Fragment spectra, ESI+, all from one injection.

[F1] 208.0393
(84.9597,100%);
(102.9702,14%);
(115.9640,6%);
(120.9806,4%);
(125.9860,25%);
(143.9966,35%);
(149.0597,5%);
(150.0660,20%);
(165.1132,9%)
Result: Reads as calcium adduct ion (CaC7H10N3O2+). Estimated probability 0.80. Retention 2.0 min.

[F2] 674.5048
(115.0752,9%) C6H11O2+;
(117.0909,100%) C6H13O2+;
(175.1328,38%) C9H19O3+;
(233.1739,14%) C12H25O4+;
(447.3471,12%)
Result: Likely PPG (11), CC(O)COC(C)COC(C)COC(C)COC(C)COC(C)COC(C)COC(C)COC(C)COC(C)COC(C)CO or a close isomer (C33H68O12, [M+NH4]+). Estimated probability 0.79. Retention 2.0 min.
Possible structures for C33H68O12 [M+NH4]+ (probability): PPG (11), CC(O)COC(C)COC(C)COC(C)COC(C)COC(C)COC(C)COC(C)COC(C)COC(C)COC(C)CO (0.41); none of these (0.59)

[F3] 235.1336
(76.0028,3%);
(88.0215,6%);
(105.0708,3%) C8H9+ loss of C6H10O3;
(109.0656,3%) C7H9O+ loss of C7H10O2;
(126.0549,6%);
(132.8211,3%);
(161.0595,6%) C10H9O2+ loss of C4H10O;
(177.0547,19%) C10H9O3+ loss of C4H10;
(179.0702,13%) C10H11O3+ loss of C4H8;
(179.1061,20%) C11H15O2+ loss of C3H4O;
(193.9303,8%);
(235.1326,100%) C14H19O3+ precursor
Result: Best ion formula, uncertain: C14H19O3+. Estimated probability 0.69. Retention 2.0 min.
Possible structures for C14H18O3 [M+H]+ (probability): CCC(=O)c1cc2c(cc1O)OC(C)(C)CC2 (0.14); none of these (0.86)

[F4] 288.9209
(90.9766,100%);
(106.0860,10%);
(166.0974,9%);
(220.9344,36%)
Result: Likely inorganic or metal-containing ion. A better scan would help confirm this. Estimated probability 0.78. Retention 2.0 min.

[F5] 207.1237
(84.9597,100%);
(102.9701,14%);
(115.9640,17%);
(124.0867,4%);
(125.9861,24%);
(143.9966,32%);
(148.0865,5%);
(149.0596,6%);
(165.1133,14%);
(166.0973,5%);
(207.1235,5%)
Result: Ion formula C10H15N4O+; adduct and structure open. A better scan would help confirm this. Much of the strong signal is not assigned to this ion. Retention 2.0 min.

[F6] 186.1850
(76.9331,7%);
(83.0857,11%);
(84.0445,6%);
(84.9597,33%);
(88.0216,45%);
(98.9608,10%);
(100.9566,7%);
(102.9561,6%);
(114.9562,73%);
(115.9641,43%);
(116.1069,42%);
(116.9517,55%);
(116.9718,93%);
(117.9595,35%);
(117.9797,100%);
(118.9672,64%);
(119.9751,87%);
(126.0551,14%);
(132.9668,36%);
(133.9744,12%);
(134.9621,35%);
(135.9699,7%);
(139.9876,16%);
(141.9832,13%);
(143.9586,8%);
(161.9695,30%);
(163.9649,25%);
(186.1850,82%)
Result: Ion C11H24NO+, likely [M+H]+ of C11H23NO; structure open. Much of the strong signal is not assigned to this ion. Retention 2.1 min.

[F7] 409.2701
(80.9481,6%);
(90.9767,33%);
(95.0853,5%) C7H11+;
(97.1009,13%) C7H13+;
(112.9996,78%) CH6O4P+;
(169.0260,100%) C4H10O5P+;
(220.9339,12%)
Result: Ion C20H42O6P+, likely [M+H]+ of C20H41O6P; structure open. A better scan would help confirm this. Estimated probability 0.83. Retention 2.1 min.
Possible structures for C20H41O6P [M+H]+ (probability): CCCCCCCCCCCCCCCC1OCC(COP(=O)(O)OC)O1 (in silico) (0.15); none of these (0.85)

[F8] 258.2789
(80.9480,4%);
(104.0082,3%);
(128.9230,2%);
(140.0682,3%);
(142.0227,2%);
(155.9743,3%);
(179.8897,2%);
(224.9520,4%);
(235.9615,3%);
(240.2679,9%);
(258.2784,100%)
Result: Best ion formula, uncertain: C16H36NO+. Retention 2.1 min.

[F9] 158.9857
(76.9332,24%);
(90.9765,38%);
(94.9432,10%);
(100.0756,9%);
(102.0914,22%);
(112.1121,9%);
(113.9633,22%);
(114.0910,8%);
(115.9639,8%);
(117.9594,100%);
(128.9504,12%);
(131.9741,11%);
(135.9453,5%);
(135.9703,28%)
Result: Likely inorganic or metal-containing ion. Estimated probability 0.80. Retention 2.2 min.

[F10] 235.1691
(177.0540,2%);
(179.1066,25%) C11H15O2+ from *c1cc(C=O)cc(C(C)(C)C)c1O;
(180.1109,4%);
(235.1691,100%) C15H23O2+ precursor
Result: [M+H]+ of C15H22O2, probably 3,5-Ditert-butyl-4-hydroxybenzaldehyde, CC(C)(C)c1cc(C=O)cc(C(C)(C)C)c1O. Estimated probability 0.80. Retention 2.2 min.
Possible structures for C15H22O2 [M+H]+ (probability): 3,5-Ditert-butyl-4-hydroxybenzaldehyde, CC(C)(C)c1cc(C=O)cc(C(C)(C)C)c1O (0.80); 3,5-Di-tert-butylsalicylaldehyde, CC(C)(C)c1cc(C=O)c(O)c(C(C)(C)C)c1 (0.04); none of these (0.16)

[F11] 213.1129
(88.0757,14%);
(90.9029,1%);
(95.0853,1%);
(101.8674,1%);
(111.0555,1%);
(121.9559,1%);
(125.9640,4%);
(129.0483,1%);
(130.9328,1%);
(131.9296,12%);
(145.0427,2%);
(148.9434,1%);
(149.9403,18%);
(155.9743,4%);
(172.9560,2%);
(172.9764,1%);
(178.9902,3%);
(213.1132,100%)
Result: Best ion formula, uncertain: C11H17O4+. A better scan would help confirm this. Retention 2.3 min.

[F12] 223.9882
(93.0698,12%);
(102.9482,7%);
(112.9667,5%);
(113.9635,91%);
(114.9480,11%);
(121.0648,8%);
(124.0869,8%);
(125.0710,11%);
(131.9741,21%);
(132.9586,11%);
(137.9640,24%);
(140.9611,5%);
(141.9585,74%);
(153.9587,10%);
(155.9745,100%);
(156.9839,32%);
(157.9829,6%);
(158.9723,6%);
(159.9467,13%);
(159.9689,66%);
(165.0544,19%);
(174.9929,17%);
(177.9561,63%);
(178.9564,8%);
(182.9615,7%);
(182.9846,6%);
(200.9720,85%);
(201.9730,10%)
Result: Likely inorganic or metal-containing ion. Estimated probability 0.80. Retention 2.3 min.

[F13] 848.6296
(115.0753,13%) C6H11O2+;
(117.0908,100%) C6H13O2+;
(175.1327,30%) C9H19O3+;
(233.1737,15%) C12H25O4+;
(447.3465,10%) C28H47O4+
Result: [M+NH4]+ of C42H86O15, probably CC(O)COC(C)COC(C)COC(C)COC(C)COC(C)COC(C)COC(C)COC(C)COC(C)COC(C)COC(C)COC(C)COC(C)CO. Class: Organooxygen compounds. Estimated probability 0.77. Retention 2.3 min.
Possible structures for C42H86O15 [M+NH4]+ (probability): CC(O)COC(C)COC(C)COC(C)COC(C)COC(C)COC(C)COC(C)COC(C)COC(C)COC(C)COC(C)COC(C)COC(C)CO (0.77); none of these (0.23)

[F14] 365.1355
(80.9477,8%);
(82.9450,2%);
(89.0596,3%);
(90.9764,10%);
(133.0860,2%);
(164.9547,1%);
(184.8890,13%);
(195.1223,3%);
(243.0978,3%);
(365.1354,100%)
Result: Best ion formula, uncertain: C20H22NaO5+. This ion alone may not settle the call. Retention 2.3 min.

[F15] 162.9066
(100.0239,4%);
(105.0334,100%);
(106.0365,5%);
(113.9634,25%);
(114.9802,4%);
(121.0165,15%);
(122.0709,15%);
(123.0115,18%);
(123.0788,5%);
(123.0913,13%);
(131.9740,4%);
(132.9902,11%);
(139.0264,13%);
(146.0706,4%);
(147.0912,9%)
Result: No confident match or formula. Retention 2.3 min.

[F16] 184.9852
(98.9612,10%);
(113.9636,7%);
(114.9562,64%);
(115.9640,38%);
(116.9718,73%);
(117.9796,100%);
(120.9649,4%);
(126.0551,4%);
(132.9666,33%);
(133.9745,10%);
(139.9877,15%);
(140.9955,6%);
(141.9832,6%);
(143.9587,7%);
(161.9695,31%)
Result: Likely inorganic or metal-containing ion. Estimated probability 0.80. Retention 2.3 min.

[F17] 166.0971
(83.0604,6%) C4H7N2+ loss of C4H5NO;
(84.9597,20%);
(124.0868,100%) C6H10N3+ loss of C2H2O;
(125.0708,9%) C6H9N2O+ loss of C2H3N;
(125.0820,8%);
(125.0903,6%);
(148.0867,7%) C8H10N3+ loss of H2O;
(166.0973,33%) C8H12N3O+ precursor
Result: Ion C8H12N3O+, likely [M+H]+ of C8H11N3O; structure open. Estimated probability 0.87. Retention 2.3 min.
Possible structures for C8H11N3O [M+H]+ (probability): N-(2,5-dimethylpyrimidin-4-yl)acetamide, CC(=O)Nc1nc(C)ncc1C (in silico) (0.09); CC(=O)Nc1cnc(C)nc1C (in silico) (0.04); CC(=O)Nc1nc(C)cnc1C (in silico) (0.04); none of these (0.83)

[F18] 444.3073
(80.9480,4%);
(83.0855,21%) C6H11+;
(90.9767,34%);
(98.9840,9%) H4O4P+;
(101.0962,26%) C6H13O+;
(143.0102,11%) C2H8O5P+;
(199.0727,100%) C6H16O5P+;
(200.0769,5%);
(299.1609,83%) C12H28O6P+ loss of C8H19NO;
(300.1634,15%);
(399.2499,41%) C18H40O7P+ loss of C2H7N;
(400.2530,7%)
Result: Ion C20H47NO7P+, likely [M+NH4]+ of C20H43O7P; structure open. Estimated probability 0.84. Retention 2.3 min.
Possible structures for C20H43O7P [M+NH4]+ (probability): CCCCCCOCCOP(=O)(OCCOCCCC)OCCOCCCC (in silico) (0.10); none of these (0.90)

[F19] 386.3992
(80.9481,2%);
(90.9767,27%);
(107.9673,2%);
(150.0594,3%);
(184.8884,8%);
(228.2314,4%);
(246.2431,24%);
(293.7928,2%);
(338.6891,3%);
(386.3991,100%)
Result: Best ion formula, uncertain: C24H52NO2+. Retention 2.3 min.

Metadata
Acquired on: Q Exactive
Sample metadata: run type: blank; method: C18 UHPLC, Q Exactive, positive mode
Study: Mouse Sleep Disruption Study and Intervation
Tags: Sleep Disruption
